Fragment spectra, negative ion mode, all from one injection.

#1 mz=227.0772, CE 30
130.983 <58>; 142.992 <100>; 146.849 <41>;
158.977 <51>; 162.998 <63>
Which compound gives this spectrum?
Ion formula C7H15O8-; adduct and structure open. A better scan would help confirm this. Some main peaks are unassigned, so the spectrum may be mixed. tR 381 s.

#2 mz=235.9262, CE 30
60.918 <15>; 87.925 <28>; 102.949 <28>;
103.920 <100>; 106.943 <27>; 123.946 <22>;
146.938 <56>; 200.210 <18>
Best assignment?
Likely inorganic or metal-containing ion. tR 397 s.

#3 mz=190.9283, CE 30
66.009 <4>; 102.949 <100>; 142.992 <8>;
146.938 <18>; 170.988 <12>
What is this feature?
Likely inorganic or metal-containing ion. tR 392 s.

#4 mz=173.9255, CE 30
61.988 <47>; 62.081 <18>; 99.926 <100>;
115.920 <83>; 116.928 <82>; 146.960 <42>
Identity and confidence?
Likely inorganic or metal-containing ion. tR 389 s.

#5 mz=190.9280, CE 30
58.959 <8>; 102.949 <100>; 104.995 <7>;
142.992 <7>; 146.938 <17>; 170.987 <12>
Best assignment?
Likely inorganic or metal-containing ion. tR 388 s.

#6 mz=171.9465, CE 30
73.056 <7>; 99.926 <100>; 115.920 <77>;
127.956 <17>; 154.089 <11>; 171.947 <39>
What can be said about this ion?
Likely inorganic or metal-containing ion. tR 397 s.

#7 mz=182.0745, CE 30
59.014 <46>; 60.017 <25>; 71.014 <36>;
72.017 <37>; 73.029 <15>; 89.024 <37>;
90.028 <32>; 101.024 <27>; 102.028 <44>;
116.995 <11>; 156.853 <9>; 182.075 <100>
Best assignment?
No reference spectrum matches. No formula scored well. tR 379 s.

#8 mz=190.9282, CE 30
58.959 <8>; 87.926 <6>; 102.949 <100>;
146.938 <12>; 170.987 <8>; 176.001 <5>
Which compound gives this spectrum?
Likely inorganic or metal-containing ion. tR 383 s.

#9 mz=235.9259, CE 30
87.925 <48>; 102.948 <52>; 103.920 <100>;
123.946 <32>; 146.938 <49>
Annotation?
Likely inorganic or metal-containing ion. tR 380 s.

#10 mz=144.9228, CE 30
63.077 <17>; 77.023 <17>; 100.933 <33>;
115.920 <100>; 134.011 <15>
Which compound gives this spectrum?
Likely inorganic or metal-containing ion. tR 386 s.

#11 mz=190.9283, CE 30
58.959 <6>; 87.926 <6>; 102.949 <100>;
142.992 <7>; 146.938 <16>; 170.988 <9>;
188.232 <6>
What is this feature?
Likely inorganic or metal-containing ion. tR 396 s.

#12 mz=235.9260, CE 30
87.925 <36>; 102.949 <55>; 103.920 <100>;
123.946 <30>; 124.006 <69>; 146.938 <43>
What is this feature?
Likely inorganic or metal-containing ion. tR 375 s.

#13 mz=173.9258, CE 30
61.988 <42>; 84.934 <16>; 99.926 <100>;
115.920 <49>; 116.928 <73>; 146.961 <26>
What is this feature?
Likely inorganic or metal-containing ion. tR 381 s.

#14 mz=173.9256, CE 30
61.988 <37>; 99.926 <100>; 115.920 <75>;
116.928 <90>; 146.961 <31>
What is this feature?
Likely metal adduct ion. tR 393 s.

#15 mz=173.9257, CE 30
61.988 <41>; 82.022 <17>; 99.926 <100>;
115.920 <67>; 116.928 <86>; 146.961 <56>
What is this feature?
Likely inorganic or metal-containing ion. tR 385 s.

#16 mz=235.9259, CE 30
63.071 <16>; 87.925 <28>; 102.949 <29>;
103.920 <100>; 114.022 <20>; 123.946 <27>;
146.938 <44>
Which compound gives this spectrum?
Likely inorganic or metal-containing ion. tR 388 s.

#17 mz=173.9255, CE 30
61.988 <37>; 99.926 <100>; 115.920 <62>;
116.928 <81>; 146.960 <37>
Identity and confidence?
Likely metal adduct ion. tR 376 s.

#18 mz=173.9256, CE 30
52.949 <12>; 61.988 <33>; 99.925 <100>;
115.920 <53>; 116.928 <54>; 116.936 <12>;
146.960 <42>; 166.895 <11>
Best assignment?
Likely inorganic or metal-containing ion. tR 397 s.

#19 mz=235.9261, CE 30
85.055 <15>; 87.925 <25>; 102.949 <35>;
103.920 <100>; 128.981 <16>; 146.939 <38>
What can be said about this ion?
Likely inorganic or metal-containing ion. tR 392 s.

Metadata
MS platform: Thermo Q Exactive HF hybrid Orbitrap
Study design: HEK293T cells transfected with GFP or SCCPDH-Myc were treated with DMSO or the CF corrector VX-445 to probe the off-target SCCPDH. Untargeted metabolomics tests whether SCCPDH overexpression alters amino acid metabolism and whether VX-445 gives opposite changes.
Run type: pooled QC
This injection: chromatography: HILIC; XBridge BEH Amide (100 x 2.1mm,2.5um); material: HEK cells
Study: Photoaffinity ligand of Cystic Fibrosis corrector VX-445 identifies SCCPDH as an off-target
